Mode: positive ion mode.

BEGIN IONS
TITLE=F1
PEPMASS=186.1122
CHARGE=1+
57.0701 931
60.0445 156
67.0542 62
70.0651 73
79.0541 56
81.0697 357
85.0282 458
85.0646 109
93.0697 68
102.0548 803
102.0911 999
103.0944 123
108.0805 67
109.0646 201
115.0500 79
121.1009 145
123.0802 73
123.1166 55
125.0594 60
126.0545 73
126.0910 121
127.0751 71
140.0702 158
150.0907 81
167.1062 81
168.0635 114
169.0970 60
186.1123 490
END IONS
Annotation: Likely formula C9H15NO3 ([M+H]+, ion C9H16NO3+). Eluted at 0.6 min.
Ranked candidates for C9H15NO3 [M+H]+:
  7% CC(=O)CC(=O)NC(=O)CC(C)C (in silico)
  6% 2-methyl-N-(3-oxobutanoyl)butanamide, CCC(C)C(=O)NC(=O)CC(C)=O
  4% N-(3-oxobutanoyl)pentanamide, CCCCC(=O)NC(=O)CC(C)=O
  83% other
Peak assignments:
  57.0701: C4H9+
  60.0445: C2H6NO+
  67.0542: C5H7+
  70.0651: C4H8N+
  79.0541: C6H7+
  81.0697: C6H9+
  85.0282: C4H5O2+
  85.0646: C5H9O+
  93.0697: C7H9+
  102.0548: C4H8NO2+
  102.0911: C5H12NO+
  108.0805: C7H10N+
  109.0646: C7H9O+
  123.0802: C8H11O+
  125.0594: C7H9O2+
  126.0545: C6H8NO2+
  126.0910: C7H12NO+
  127.0751: C7H11O2+
  140.0702: C7H10NO2+
  150.0907: C9H12NO+
  186.1123: C9H16NO3+ precursor

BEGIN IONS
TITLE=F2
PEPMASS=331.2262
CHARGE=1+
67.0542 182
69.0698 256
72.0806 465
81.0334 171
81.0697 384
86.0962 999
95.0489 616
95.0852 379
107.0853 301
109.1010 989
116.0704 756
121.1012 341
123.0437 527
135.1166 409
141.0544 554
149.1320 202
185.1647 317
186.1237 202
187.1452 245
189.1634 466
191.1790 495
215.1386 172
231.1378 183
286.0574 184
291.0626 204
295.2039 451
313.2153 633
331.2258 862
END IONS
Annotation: Neutral losses: H2O to 313.2153. Small ions: 149.1320 C11H17+, 141.0544 C7H9O3+, 135.1166 C10H15+, 123.0437 C7H7O2+, 121.1012 C9H13+, 116.0704 C5H10NO2+, 109.1010 C8H13+, 107.0853 C8H11+, 95.0852 C7H11+, 95.0489 C6H7O+, 86.0962 C5H12N+, 81.0697 C6H9+, 81.0334 C5H5O+, 72.0806 C4H10N+, 69.0698 C5H9+, 67.0542 C5H7+. Possible markers: 86.0962 (leucine or isoleucine immonium). Formula: undetermined. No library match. Eluted at 0.8 min.

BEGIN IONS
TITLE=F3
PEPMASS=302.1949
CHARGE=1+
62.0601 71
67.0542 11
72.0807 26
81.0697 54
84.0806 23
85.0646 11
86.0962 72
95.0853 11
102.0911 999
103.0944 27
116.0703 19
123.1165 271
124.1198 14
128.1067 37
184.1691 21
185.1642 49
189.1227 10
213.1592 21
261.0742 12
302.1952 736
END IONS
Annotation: Tentatively CC1(C)CC(OC(=O)CCC(=O)O)CC(C)(C)N1CCO (C15H27NO5, [M+H]+). Eluted at 0.8 min.
Ranked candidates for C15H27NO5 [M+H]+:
  64% CC1(C)CC(OC(=O)CCC(=O)O)CC(C)(C)N1CCO
  5% CC1(C)CC(O)CC(C)(C)N1CCOC(=O)CCC(=O)O
  4% CCON1C(C)(C)CC(OC(=O)CCC(=O)O)CC1(C)C
  3% CC(O)N1C(C)(C)CC(OC(=O)CCC(=O)O)CC1(C)C
  24% other
Peak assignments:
  62.0601: C2H8NO+
  81.0697: C6H9+
  86.0962: C5H12N+
  102.0911: C5H12NO+
  123.1165: C9H15+
  302.1952: C15H28NO5+ precursor

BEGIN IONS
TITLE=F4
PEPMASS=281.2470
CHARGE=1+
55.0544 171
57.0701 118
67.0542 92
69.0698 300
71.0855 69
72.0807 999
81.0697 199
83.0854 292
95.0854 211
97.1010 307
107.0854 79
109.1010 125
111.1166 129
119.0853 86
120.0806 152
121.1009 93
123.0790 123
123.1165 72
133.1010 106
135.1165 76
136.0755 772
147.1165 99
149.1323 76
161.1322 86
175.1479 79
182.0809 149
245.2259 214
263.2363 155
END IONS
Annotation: Neutral losses: H2O to 263.2363, 2 H2O to 245.2259. Small ions: 149.1323 C11H17+, 135.1165 C10H15+, 123.1165 C9H15+, 121.1009 C9H13+, 111.1166 C8H15+, 109.1010 C8H13+, 107.0854 C8H11+, 97.1010 C7H13+, 95.0854 C7H11+, 83.0854 C6H11+, 81.0697 C6H9+, 72.0807 C4H10N+, 71.0855 C5H11+, 69.0698 C5H9+, 67.0542 C5H7+, 57.0701 C4H9+, 55.0544 C4H7+. Formula: undetermined. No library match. Eluted at 0.6 min.

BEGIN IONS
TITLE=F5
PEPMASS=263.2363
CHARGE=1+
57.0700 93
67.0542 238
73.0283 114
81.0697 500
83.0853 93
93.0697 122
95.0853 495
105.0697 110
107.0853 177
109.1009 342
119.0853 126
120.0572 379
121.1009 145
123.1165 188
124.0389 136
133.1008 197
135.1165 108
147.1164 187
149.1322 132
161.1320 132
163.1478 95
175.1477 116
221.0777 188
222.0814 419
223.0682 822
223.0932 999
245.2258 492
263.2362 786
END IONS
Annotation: Ion formula C18H31O+; adduct and structure open. Eluted at 0.7 min.
Peak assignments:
  57.0700: C4H9+
  67.0542: C5H7+
  81.0697: C6H9+
  83.0853: C6H11+
  93.0697: C7H9+
  95.0853: C7H11+
  105.0697: C8H9+
  107.0853: C8H11+
  109.1009: C8H13+
  119.0853: C9H11+
  121.1009: C9H13+
  123.1165: C9H15+
  133.1008: C10H13+
  135.1165: C10H15+
  147.1164: C11H15+
  149.1322: C11H17+
  161.1320: C12H17+
  163.1478: C12H19+
  175.1477: C13H19+
  245.2258: C18H29+
  263.2362: C18H31O+ precursor

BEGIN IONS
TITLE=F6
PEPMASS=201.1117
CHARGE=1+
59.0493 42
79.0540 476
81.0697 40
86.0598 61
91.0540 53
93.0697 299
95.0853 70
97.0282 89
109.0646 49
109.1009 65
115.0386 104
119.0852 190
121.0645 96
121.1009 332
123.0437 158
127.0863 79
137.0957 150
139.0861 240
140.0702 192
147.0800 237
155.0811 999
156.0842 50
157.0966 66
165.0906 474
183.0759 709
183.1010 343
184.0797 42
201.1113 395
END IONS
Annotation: Likely formula C10H16O4 ([M+H]+, ion C10H17O4+). Eluted at 0.7 min.
Peak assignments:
  59.0493: C3H7O+
  79.0540: C6H7+
  81.0697: C6H9+
  91.0540: C7H7+
  93.0697: C7H9+
  95.0853: C7H11+
  97.0282: C5H5O2+
  109.0646: C7H9O+
  109.1009: C8H13+
  115.0386: C5H7O3+
  119.0852: C9H11+
  121.0645: C8H9O+
  121.1009: C9H13+
  123.0437: C7H7O2+
  137.0957: C9H13O+
  147.0800: C10H11O+
  165.0906: C10H13O2+
  183.1010: C10H15O3+
  201.1113: C10H17O4+ precursor

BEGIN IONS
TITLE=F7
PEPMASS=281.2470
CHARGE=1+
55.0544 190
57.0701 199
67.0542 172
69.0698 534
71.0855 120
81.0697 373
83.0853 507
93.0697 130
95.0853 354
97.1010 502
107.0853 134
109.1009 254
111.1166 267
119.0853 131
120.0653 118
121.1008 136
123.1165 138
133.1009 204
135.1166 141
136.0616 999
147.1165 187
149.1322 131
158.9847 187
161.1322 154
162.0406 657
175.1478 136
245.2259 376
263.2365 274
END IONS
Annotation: Ion formula C18H33O2+; adduct and structure open. Eluted at 0.8 min.
Peak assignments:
  55.0544: C4H7+
  57.0701: C4H9+
  67.0542: C5H7+
  69.0698: C5H9+
  71.0855: C5H11+
  81.0697: C6H9+
  83.0853: C6H11+
  93.0697: C7H9+
  95.0853: C7H11+
  97.1010: C7H13+
  107.0853: C8H11+
  109.1009: C8H13+
  111.1166: C8H15+
  119.0853: C9H11+
  121.1008: C9H13+
  123.1165: C9H15+
  133.1009: C10H13+
  135.1166: C10H15+
  147.1165: C11H15+
  149.1322: C11H17+
  245.2259: C18H29+
  263.2365: C18H31O+

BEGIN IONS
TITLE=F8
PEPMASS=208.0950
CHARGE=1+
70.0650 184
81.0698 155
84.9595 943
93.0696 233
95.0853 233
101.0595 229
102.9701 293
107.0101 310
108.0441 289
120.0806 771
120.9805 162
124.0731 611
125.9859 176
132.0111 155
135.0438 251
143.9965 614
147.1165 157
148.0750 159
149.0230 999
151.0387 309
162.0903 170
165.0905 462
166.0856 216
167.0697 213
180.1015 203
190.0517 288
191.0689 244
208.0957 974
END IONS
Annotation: Neutral losses: NH3 to 191.0689, C2H2O to 166.0856, HNCO to 165.0905, CH2O2 to 162.0903. Small ions: 120.0806 C8H10N+, 108.0441 C6H6NO+, 101.0595 C5H9O2+, 95.0853 C7H11+, 93.0696 C7H9+, 81.0698 C6H9+, 70.0650 C4H8N+. Possible markers: 120.0806 (phenylalanine immonium), 70.0650 (proline immonium). Formula: undetermined. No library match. Eluted at 0.6 min.

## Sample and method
Acquired on: Q Exactive
Sample: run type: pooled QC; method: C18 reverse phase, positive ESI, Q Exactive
Data set: Chemical and Genetic Fungal Diversity
Accession: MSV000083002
